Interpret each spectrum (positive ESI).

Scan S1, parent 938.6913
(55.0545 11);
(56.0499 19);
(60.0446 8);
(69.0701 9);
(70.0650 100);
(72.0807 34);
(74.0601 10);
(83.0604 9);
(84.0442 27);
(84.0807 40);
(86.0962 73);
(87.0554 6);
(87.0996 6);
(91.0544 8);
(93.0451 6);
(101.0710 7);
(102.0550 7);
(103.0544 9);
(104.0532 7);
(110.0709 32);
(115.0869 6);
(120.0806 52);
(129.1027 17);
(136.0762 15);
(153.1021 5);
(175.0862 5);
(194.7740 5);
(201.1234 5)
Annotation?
Low-mass fragments fit 153.1021 C8H13N2O+, 129.1027 C6H13N2O+, 120.0806 C8H10N+, 115.0869 C5H11N2O+, 110.0709 C5H8N3+, 103.0544 C8H7+, 102.0550 C4H8NO2+, 101.0710 C4H9N2O+, 93.0451 C5H5N2+, 91.0544 C7H7+, 87.0554 C3H7N2O+, 86.0962 C5H12N+, 84.0807 C5H10N+, 84.0442 C4H6NO+, 83.0604 C4H7N2+, 74.0601 C3H8NO+, 72.0807 C4H10N+, 70.0650 C4H8N+, 69.0701 C5H9+, 60.0446 C2H6NO+, 56.0499 C3H6N+, 55.0545 C4H7+. Possible markers: 120.0806 (phenylalanine immonium), 110.0709 (histidine immonium), 86.0962 (leucine or isoleucine immonium). RT 321 s.

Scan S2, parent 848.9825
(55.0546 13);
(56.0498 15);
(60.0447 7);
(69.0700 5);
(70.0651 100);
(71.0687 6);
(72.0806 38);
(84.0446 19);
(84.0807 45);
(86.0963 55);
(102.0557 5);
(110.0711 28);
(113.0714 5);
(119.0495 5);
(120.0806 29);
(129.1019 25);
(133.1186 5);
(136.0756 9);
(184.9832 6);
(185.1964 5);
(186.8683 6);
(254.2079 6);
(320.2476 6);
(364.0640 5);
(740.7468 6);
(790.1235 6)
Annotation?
Low-mass fragments fit 136.0756 C8H10NO+, 129.1019 C6H13N2O+, 120.0806 C8H10N+, 113.0714 C5H9N2O+, 110.0711 C5H8N3+, 86.0963 C5H12N+, 84.0807 C5H10N+, 84.0446 C4H6NO+, 72.0806 C4H10N+, 70.0651 C4H8N+, 60.0447 C2H6NO+, 56.0498 C3H6N+, 55.0546 C4H7+. Possible markers: 120.0806 (phenylalanine immonium), 110.0711 (histidine immonium), 86.0963 (leucine or isoleucine immonium). RT 325 s.

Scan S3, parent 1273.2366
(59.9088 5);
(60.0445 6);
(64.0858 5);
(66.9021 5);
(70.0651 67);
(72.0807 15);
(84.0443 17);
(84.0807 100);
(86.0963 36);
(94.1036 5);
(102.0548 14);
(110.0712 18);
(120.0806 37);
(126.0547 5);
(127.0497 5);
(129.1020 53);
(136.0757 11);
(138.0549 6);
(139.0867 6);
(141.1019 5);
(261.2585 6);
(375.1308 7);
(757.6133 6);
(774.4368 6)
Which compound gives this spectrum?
Low-mass fragments fit 141.1019 C7H13N2O+, 139.0867 C7H11N2O+, 138.0549 C7H8NO2+, 136.0757 C8H10NO+, 129.1020 C6H13N2O+, 127.0497 C5H7N2O2+, 126.0547 C6H8NO2+, 120.0806 C8H10N+, 110.0712 C5H8N3+, 102.0548 C4H8NO2+, 86.0963 C5H12N+, 84.0807 C5H10N+, 84.0443 C4H6NO+, 72.0807 C4H10N+, 70.0651 C4H8N+, 60.0445 C2H6NO+. Possible markers: 120.0806 (phenylalanine immonium), 110.0712 (histidine immonium), 86.0963 (leucine or isoleucine immonium). RT 321 s.

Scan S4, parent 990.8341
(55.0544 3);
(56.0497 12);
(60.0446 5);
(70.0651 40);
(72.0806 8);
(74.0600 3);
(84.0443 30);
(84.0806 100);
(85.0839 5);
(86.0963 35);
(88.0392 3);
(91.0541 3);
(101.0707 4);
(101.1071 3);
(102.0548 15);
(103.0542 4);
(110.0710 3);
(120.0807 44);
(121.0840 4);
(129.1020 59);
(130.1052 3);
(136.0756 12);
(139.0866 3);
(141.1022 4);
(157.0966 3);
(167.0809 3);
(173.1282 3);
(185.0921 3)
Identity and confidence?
Low-mass fragments fit 136.0756 C8H10NO+, 129.1020 C6H13N2O+, 120.0807 C8H10N+, 102.0548 C4H8NO2+, 86.0963 C5H12N+, 84.0806 C5H10N+, 84.0443 C4H6NO+, 72.0806 C4H10N+, 70.0651 C4H8N+, 60.0446 C2H6NO+, 56.0497 C3H6N+. Possible markers: 120.0807 (phenylalanine immonium), 86.0963 (leucine or isoleucine immonium), 84.0806 (lysine or pipecolate immonium). RT 320 s.

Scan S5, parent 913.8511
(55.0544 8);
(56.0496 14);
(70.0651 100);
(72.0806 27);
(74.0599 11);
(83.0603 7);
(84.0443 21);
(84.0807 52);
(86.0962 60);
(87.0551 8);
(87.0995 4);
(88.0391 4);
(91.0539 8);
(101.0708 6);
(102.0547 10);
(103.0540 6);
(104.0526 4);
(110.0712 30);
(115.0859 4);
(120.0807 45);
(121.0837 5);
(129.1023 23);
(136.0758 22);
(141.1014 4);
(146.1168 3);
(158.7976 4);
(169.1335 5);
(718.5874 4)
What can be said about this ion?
Low-mass fragments fit 136.0758 C8H10NO+, 129.1023 C6H13N2O+, 120.0807 C8H10N+, 110.0712 C5H8N3+, 103.0540 C8H7+, 102.0547 C4H8NO2+, 101.0708 C4H9N2O+, 91.0539 C7H7+, 87.0551 C3H7N2O+, 86.0962 C5H12N+, 84.0807 C5H10N+, 84.0443 C4H6NO+, 83.0603 C4H7N2+, 74.0599 C3H8NO+, 72.0806 C4H10N+, 70.0651 C4H8N+, 56.0496 C3H6N+, 55.0544 C4H7+. Possible markers: 136.0758 (tyrosine immonium), 120.0807 (phenylalanine immonium), 110.0712 (histidine immonium). RT 320 s.

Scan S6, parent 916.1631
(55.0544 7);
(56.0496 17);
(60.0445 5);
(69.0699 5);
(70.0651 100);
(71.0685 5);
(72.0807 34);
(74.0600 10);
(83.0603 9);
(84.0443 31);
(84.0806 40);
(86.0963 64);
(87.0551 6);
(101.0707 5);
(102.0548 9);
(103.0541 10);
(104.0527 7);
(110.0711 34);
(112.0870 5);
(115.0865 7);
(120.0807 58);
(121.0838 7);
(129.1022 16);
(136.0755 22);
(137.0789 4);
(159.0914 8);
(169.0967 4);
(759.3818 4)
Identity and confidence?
Low-mass fragments fit 159.0914 C10H11N2+, 136.0755 C8H10NO+, 129.1022 C6H13N2O+, 120.0807 C8H10N+, 115.0865 C5H11N2O+, 110.0711 C5H8N3+, 103.0541 C8H7+, 102.0548 C4H8NO2+, 101.0707 C4H9N2O+, 87.0551 C3H7N2O+, 86.0963 C5H12N+, 84.0806 C5H10N+, 84.0443 C4H6NO+, 83.0603 C4H7N2+, 74.0600 C3H8NO+, 72.0807 C4H10N+, 70.0651 C4H8N+, 69.0699 C5H9+, 56.0496 C3H6N+, 55.0544 C4H7+. Possible markers: 136.0755 (tyrosine immonium), 120.0807 (phenylalanine immonium), 110.0711 (histidine immonium). RT 323 s.

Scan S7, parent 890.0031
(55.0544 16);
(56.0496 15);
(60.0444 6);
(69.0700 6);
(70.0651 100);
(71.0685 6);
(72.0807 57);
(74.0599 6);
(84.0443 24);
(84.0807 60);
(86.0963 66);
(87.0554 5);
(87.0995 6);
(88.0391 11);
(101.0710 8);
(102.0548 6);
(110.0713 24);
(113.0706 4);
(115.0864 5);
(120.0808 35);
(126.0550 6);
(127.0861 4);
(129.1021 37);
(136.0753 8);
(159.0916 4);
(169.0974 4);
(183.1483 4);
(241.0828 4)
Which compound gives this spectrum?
Low-mass fragments fit 136.0753 C8H10NO+, 129.1021 C6H13N2O+, 126.0550 C6H8NO2+, 120.0808 C8H10N+, 110.0713 C5H8N3+, 102.0548 C4H8NO2+, 101.0710 C4H9N2O+, 88.0391 C3H6NO2+, 86.0963 C5H12N+, 84.0807 C5H10N+, 84.0443 C4H6NO+, 74.0599 C3H8NO+, 72.0807 C4H10N+, 70.0651 C4H8N+, 69.0700 C5H9+, 60.0444 C2H6NO+, 56.0496 C3H6N+, 55.0544 C4H7+. Possible markers: 120.0808 (phenylalanine immonium), 110.0713 (histidine immonium), 86.0963 (leucine or isoleucine immonium). RT 325 s.

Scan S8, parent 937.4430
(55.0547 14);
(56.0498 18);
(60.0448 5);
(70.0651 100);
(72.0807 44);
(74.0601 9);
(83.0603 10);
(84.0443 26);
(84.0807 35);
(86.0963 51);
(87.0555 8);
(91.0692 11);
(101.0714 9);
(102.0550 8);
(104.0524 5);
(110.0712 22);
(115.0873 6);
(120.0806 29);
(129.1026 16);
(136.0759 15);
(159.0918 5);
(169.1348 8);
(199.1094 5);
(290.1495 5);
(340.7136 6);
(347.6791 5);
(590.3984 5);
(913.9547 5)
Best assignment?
Low-mass fragments fit 159.0918 C10H11N2+, 136.0759 C8H10NO+, 129.1026 C6H13N2O+, 120.0806 C8H10N+, 110.0712 C5H8N3+, 102.0550 C4H8NO2+, 101.0714 C4H9N2O+, 87.0555 C3H7N2O+, 86.0963 C5H12N+, 84.0807 C5H10N+, 84.0443 C4H6NO+, 83.0603 C4H7N2+, 74.0601 C3H8NO+, 72.0807 C4H10N+, 70.0651 C4H8N+, 56.0498 C3H6N+, 55.0547 C4H7+. Possible markers: 136.0759 (tyrosine immonium), 120.0806 (phenylalanine immonium), 110.0712 (histidine immonium). RT 323 s.

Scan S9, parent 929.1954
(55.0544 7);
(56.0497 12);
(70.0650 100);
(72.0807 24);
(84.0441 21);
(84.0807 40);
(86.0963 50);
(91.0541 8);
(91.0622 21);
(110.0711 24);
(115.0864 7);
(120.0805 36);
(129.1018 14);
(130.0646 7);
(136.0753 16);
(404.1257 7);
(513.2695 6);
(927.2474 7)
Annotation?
Low-mass fragments fit 136.0753 C8H10NO+, 130.0646 C9H8N+, 129.1018 C6H13N2O+, 120.0805 C8H10N+, 115.0864 C5H11N2O+, 110.0711 C5H8N3+, 91.0541 C7H7+, 86.0963 C5H12N+, 84.0807 C5H10N+, 84.0441 C4H6NO+, 72.0807 C4H10N+, 70.0650 C4H8N+, 56.0497 C3H6N+, 55.0544 C4H7+. Possible markers: 136.0753 (tyrosine immonium), 120.0805 (phenylalanine immonium), 110.0711 (histidine immonium). RT 323 s.

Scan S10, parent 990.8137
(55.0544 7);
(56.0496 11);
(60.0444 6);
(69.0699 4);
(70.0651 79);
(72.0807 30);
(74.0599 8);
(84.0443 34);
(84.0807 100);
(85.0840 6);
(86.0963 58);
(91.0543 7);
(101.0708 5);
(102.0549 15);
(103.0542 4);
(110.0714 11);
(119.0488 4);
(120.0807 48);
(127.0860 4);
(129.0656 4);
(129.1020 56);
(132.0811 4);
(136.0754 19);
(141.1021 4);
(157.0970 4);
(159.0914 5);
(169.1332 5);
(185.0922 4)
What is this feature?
Low-mass fragments fit 136.0754 C8H10NO+, 129.1020 C6H13N2O+, 120.0807 C8H10N+, 110.0714 C5H8N3+, 102.0549 C4H8NO2+, 101.0708 C4H9N2O+, 91.0543 C7H7+, 86.0963 C5H12N+, 84.0807 C5H10N+, 84.0443 C4H6NO+, 74.0599 C3H8NO+, 72.0807 C4H10N+, 70.0651 C4H8N+, 60.0444 C2H6NO+, 56.0496 C3H6N+, 55.0544 C4H7+. Possible markers: 136.0754 (tyrosine immonium), 120.0807 (phenylalanine immonium), 86.0963 (leucine or isoleucine immonium). RT 324 s.

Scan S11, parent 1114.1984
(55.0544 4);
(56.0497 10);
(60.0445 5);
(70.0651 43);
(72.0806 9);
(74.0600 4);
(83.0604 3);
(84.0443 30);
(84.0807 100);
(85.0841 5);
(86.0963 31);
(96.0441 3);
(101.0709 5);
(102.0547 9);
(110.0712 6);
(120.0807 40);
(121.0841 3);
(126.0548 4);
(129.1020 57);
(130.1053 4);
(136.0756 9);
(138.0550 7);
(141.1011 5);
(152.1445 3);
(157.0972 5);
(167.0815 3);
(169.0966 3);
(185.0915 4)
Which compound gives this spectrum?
Low-mass fragments fit 138.0550 C7H8NO2+, 136.0756 C8H10NO+, 129.1020 C6H13N2O+, 120.0807 C8H10N+, 110.0712 C5H8N3+, 102.0547 C4H8NO2+, 86.0963 C5H12N+, 84.0807 C5H10N+, 84.0443 C4H6NO+, 72.0806 C4H10N+, 70.0651 C4H8N+, 60.0445 C2H6NO+, 56.0497 C3H6N+. Possible markers: 120.0807 (phenylalanine immonium), 86.0963 (leucine or isoleucine immonium), 84.0807 (lysine or pipecolate immonium). RT 321 s.

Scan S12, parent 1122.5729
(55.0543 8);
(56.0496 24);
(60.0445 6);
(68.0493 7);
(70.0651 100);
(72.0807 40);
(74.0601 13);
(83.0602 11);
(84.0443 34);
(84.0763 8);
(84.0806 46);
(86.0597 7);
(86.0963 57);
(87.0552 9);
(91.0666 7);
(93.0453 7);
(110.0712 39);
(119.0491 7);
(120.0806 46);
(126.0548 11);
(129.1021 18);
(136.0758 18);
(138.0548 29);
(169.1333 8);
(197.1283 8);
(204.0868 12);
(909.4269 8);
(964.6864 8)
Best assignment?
Low-mass fragments fit 169.1333 C9H17N2O+, 138.0548 C7H8NO2+, 136.0758 C8H10NO+, 129.1021 C6H13N2O+, 126.0548 C6H8NO2+, 120.0806 C8H10N+, 110.0712 C5H8N3+, 87.0552 C3H7N2O+, 86.0963 C5H12N+, 86.0597 C4H8NO+, 84.0806 C5H10N+, 84.0443 C4H6NO+, 83.0602 C4H7N2+, 74.0601 C3H8NO+, 72.0807 C4H10N+, 70.0651 C4H8N+, 68.0493 C4H6N+, 60.0445 C2H6NO+, 56.0496 C3H6N+, 55.0543 C4H7+. Possible markers: 136.0758 (tyrosine immonium), 120.0806 (phenylalanine immonium), 110.0712 (histidine immonium). RT 322 s.

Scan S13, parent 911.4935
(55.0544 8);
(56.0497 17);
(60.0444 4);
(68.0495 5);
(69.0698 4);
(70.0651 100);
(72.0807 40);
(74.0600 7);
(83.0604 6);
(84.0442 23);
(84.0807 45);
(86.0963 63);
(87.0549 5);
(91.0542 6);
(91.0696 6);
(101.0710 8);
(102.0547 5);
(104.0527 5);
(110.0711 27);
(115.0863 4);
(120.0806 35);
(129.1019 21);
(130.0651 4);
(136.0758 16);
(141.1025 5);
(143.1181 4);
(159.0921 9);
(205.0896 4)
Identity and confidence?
Low-mass fragments fit 159.0921 C10H11N2+, 136.0758 C8H10NO+, 129.1019 C6H13N2O+, 120.0806 C8H10N+, 110.0711 C5H8N3+, 101.0710 C4H9N2O+, 91.0542 C7H7+, 86.0963 C5H12N+, 84.0807 C5H10N+, 84.0442 C4H6NO+, 83.0604 C4H7N2+, 74.0600 C3H8NO+, 72.0807 C4H10N+, 70.0651 C4H8N+, 56.0497 C3H6N+, 55.0544 C4H7+. Possible markers: 136.0758 (tyrosine immonium), 120.0806 (phenylalanine immonium), 110.0711 (histidine immonium). RT 325 s.

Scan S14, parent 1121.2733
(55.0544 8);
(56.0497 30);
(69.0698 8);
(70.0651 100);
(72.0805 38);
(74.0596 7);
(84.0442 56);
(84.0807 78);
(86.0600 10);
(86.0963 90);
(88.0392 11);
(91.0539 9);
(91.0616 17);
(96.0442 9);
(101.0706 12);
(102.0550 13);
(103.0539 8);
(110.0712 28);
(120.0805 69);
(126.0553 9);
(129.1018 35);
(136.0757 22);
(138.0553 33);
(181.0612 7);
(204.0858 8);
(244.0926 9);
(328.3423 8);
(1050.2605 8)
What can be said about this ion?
Low-mass fragments fit 138.0553 C7H8NO2+, 136.0757 C8H10NO+, 129.1018 C6H13N2O+, 126.0553 C6H8NO2+, 120.0805 C8H10N+, 110.0712 C5H8N3+, 103.0539 C8H7+, 102.0550 C4H8NO2+, 101.0706 C4H9N2O+, 96.0442 C5H6NO+, 91.0539 C7H7+, 88.0392 C3H6NO2+, 86.0963 C5H12N+, 86.0600 C4H8NO+, 84.0807 C5H10N+, 84.0442 C4H6NO+, 74.0596 C3H8NO+, 72.0805 C4H10N+, 70.0651 C4H8N+, 69.0698 C5H9+, 56.0497 C3H6N+, 55.0544 C4H7+. Possible markers: 136.0757 (tyrosine immonium), 120.0805 (phenylalanine immonium), 110.0712 (histidine immonium). RT 322 s.

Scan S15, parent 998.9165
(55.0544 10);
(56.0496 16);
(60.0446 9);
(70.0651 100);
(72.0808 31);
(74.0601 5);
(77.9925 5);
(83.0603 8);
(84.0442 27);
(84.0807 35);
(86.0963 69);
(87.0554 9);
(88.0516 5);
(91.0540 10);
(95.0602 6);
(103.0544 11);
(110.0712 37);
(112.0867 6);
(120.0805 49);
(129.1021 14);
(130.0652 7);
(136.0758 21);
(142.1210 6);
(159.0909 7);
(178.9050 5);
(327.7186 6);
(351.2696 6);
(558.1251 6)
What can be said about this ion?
Low-mass fragments fit 159.0909 C10H11N2+, 136.0758 C8H10NO+, 130.0652 C9H8N+, 129.1021 C6H13N2O+, 120.0805 C8H10N+, 112.0867 C5H10N3+, 110.0712 C5H8N3+, 103.0544 C8H7+, 95.0602 C5H7N2+, 91.0540 C7H7+, 87.0554 C3H7N2O+, 86.0963 C5H12N+, 84.0807 C5H10N+, 84.0442 C4H6NO+, 83.0603 C4H7N2+, 74.0601 C3H8NO+, 72.0808 C4H10N+, 70.0651 C4H8N+, 60.0446 C2H6NO+, 56.0496 C3H6N+, 55.0544 C4H7+. Possible markers: 136.0758 (tyrosine immonium), 120.0805 (phenylalanine immonium), 110.0712 (histidine immonium). RT 322 s.

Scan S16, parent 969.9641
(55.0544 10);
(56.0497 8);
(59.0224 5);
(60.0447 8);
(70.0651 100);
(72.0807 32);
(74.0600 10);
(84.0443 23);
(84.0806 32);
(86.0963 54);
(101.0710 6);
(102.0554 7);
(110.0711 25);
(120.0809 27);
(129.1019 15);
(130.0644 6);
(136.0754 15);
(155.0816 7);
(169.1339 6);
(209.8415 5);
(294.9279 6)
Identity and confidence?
Low-mass fragments fit 169.1339 C9H17N2O+, 155.0816 C7H11N2O2+, 136.0754 C8H10NO+, 130.0644 C9H8N+, 129.1019 C6H13N2O+, 120.0809 C8H10N+, 110.0711 C5H8N3+, 102.0554 C4H8NO2+, 101.0710 C4H9N2O+, 86.0963 C5H12N+, 84.0806 C5H10N+, 84.0443 C4H6NO+, 74.0600 C3H8NO+, 72.0807 C4H10N+, 70.0651 C4H8N+, 60.0447 C2H6NO+, 56.0497 C3H6N+, 55.0544 C4H7+. Possible markers: 136.0754 (tyrosine immonium), 120.0809 (phenylalanine immonium), 110.0711 (histidine immonium). RT 325 s.

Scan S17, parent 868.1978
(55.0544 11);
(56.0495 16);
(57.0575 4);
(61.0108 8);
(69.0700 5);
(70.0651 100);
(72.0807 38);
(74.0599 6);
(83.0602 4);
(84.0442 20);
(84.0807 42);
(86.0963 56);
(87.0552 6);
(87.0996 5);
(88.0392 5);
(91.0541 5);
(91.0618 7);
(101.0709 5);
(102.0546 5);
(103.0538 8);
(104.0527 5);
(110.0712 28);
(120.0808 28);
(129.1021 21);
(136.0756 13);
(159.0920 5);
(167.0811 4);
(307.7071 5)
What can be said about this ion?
Low-mass fragments fit 159.0920 C10H11N2+, 136.0756 C8H10NO+, 129.1021 C6H13N2O+, 120.0808 C8H10N+, 110.0712 C5H8N3+, 103.0538 C8H7+, 102.0546 C4H8NO2+, 91.0541 C7H7+, 87.0552 C3H7N2O+, 86.0963 C5H12N+, 84.0807 C5H10N+, 84.0442 C4H6NO+, 74.0599 C3H8NO+, 72.0807 C4H10N+, 70.0651 C4H8N+, 56.0495 C3H6N+, 55.0544 C4H7+. Possible markers: 120.0808 (phenylalanine immonium), 110.0712 (histidine immonium), 86.0963 (leucine or isoleucine immonium). RT 323 s.

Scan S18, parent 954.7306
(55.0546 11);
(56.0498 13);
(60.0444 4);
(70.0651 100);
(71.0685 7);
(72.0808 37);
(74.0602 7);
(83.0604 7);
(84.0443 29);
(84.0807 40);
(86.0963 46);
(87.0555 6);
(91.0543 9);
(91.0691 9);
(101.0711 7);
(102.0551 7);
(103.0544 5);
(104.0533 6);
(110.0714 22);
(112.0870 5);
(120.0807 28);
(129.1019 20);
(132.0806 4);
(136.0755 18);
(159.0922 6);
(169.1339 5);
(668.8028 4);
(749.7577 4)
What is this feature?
Low-mass fragments fit 136.0755 C8H10NO+, 129.1019 C6H13N2O+, 120.0807 C8H10N+, 110.0714 C5H8N3+, 102.0551 C4H8NO2+, 101.0711 C4H9N2O+, 91.0543 C7H7+, 87.0555 C3H7N2O+, 86.0963 C5H12N+, 84.0807 C5H10N+, 84.0443 C4H6NO+, 83.0604 C4H7N2+, 74.0602 C3H8NO+, 72.0808 C4H10N+, 70.0651 C4H8N+, 56.0498 C3H6N+, 55.0546 C4H7+. Possible markers: 136.0755 (tyrosine immonium), 120.0807 (phenylalanine immonium), 110.0714 (histidine immonium). RT 326 s.

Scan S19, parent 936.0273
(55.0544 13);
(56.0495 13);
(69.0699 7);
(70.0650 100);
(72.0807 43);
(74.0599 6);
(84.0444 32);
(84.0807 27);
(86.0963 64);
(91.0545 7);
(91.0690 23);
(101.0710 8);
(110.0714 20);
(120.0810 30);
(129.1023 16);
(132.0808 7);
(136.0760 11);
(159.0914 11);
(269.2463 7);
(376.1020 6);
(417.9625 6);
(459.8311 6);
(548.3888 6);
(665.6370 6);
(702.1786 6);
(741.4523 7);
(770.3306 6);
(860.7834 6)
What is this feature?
Low-mass fragments fit 159.0914 C10H11N2+, 136.0760 C8H10NO+, 132.0808 C9H10N+, 129.1023 C6H13N2O+, 120.0810 C8H10N+, 110.0714 C5H8N3+, 101.0710 C4H9N2O+, 91.0545 C7H7+, 86.0963 C5H12N+, 84.0807 C5H10N+, 84.0444 C4H6NO+, 74.0599 C3H8NO+, 72.0807 C4H10N+, 70.0650 C4H8N+, 69.0699 C5H9+, 56.0495 C3H6N+, 55.0544 C4H7+. Possible markers: 120.0810 (phenylalanine immonium), 110.0714 (histidine immonium), 86.0963 (leucine or isoleucine immonium). RT 326 s.

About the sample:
Species: Mus musculus
Mass spectrometer: Q Exactive
Preparation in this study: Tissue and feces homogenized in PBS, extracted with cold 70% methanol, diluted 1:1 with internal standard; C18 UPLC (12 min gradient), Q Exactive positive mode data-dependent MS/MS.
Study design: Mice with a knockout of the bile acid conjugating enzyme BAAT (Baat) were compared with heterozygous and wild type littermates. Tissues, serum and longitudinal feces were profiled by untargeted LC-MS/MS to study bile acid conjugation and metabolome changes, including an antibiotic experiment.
Material: kidney
Extract: 70% methanol
Genotype: Baat knockout
Project: BAAT knockout mouse metabolome
